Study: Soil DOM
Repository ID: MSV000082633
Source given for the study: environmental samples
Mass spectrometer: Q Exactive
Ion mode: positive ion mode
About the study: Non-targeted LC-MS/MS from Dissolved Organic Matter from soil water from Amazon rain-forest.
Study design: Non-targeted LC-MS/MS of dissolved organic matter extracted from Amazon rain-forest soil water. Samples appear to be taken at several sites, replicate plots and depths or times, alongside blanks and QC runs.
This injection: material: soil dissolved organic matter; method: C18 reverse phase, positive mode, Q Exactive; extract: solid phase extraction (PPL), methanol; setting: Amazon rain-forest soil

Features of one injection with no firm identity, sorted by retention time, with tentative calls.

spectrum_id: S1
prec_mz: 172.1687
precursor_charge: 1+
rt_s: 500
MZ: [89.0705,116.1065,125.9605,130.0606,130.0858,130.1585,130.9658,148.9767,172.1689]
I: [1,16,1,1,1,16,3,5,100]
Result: Likely formula C10H21NO ([M+H]+, ion C10H22NO+). A better scan would help confirm this.
Possible structures for C10H21NO [M+H]+ (probability): N,N-Dibutylacetamide, CCCCN(CCCC)C(C)=O 0.16; none of these 0.84
Assigned peaks: 116.1065: C6H14NO+ loss of C4H8; 130.1585: C8H20N+ loss of C2H2O; 172.1689: C10H22NO+ precursor

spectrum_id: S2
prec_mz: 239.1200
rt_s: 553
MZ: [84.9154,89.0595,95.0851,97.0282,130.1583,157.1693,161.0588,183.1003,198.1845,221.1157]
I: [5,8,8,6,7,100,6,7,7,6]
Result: Fragments with one fitting formula: 95.0851 C7H11+. No confident formula. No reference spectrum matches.

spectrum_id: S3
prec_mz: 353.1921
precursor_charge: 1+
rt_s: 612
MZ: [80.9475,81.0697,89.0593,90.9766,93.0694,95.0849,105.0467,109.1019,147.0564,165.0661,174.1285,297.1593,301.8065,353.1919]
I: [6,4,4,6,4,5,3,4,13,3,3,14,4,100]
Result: The ion is C17H30NaO6+. This ion alone may not settle the call.

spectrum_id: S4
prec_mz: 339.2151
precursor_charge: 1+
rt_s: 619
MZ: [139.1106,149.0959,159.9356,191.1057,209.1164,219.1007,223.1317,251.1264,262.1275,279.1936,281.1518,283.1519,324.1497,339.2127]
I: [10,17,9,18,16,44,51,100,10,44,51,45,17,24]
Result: Likely formula C19H30O5 ([M+H]+, ion C19H31O5+).
Assigned peaks: 139.1106: C9H15O+; 149.0959: C10H13O+ loss of C9H18O4; 191.1057: C12H15O2+ loss of C7H16O3; 209.1164: C12H17O3+ loss of C7H14O2; 223.1317: C13H19O3+ loss of C6H12O2; 251.1264: C14H19O4+ loss of C5H12O; 279.1936: C17H27O3+ loss of C2H4O2; 283.1519: C15H23O5+ loss of C4H8; 339.2127: C19H31O5+ precursor

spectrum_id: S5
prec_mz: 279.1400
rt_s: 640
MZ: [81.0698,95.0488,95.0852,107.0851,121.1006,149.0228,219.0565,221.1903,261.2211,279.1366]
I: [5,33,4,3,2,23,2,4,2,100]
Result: Fragments with one fitting formula: 121.1006 C9H13+, 107.0851 C8H11+, 95.0852 C7H11+, 95.0488 C6H7O+, 81.0698 C6H9+. No confident formula. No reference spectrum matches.

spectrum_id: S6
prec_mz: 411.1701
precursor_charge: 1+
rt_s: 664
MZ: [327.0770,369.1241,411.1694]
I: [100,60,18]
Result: Likely formula C24H27O4P ([M+H]+, ion C24H28O4P+).
Possible structures for C24H27O4P [M+H]+ (probability): Bis(2-isopropylphenyl) phenyl phosphate, CC(C)c1ccccc1OP(=O)(Oc1ccccc1)Oc1ccccc1C(C)C 0.18; none of these 0.82
Assigned peaks: 327.0770: C18H16O4P+ loss of C6H12; 369.1241: C21H22O4P+ loss of C3H6; 411.1694: C24H28O4P+ precursor

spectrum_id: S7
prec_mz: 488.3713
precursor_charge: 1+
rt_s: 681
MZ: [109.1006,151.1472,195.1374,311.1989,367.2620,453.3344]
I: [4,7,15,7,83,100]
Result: Likely formula C30H46O4 ([M+NH4]+, ion C30H50NO4+).
Assigned peaks: 109.1006: C8H13+; 151.1472: C11H19+; 195.1374: C12H19O2+; 453.3344: C30H45O3+ loss of H2O + NH3

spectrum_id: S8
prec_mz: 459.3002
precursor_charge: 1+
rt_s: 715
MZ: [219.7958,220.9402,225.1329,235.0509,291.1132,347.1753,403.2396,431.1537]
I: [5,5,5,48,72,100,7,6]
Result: Likely formula C28H43O3P ([M+H]+, ion C28H44O3P+).
Possible structures for C28H43O3P [M+H]+ (probability): bis(2,4-ditert-butylphenyl) hydrogen phosphite, CC(C)(C)c1ccc(OP(O)Oc2ccc(C(C)(C)C)cc2C(C)(C)C)c(C(C)(C)C)c1 0.49; bis(3,5-ditert-butylphenyl) hydrogen phosphite, CC(C)(C)c1cc(OP(O)Oc2cc(C(C)(C)C)cc(C(C)(C)C)c2)cc(C(C)(C)C)c1 0.03; bis(3,4-ditert-butylphenyl) hydrogen phosphite, CC(C)(C)c1ccc(OP(O)Oc2ccc(C(C)(C)C)c(C(C)(C)C)c2)cc1C(C)(C)C 0.03; none of these 0.45
Assigned peaks: 235.0509: C12H12O3P+; 291.1132: C16H20O3P+ loss of C12H24; 347.1753: C20H28O3P+ loss of C8H16

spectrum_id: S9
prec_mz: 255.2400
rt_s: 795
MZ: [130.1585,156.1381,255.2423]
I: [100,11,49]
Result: Fragments with one fitting formula: 130.1585 C8H20N+. No confident formula. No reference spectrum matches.
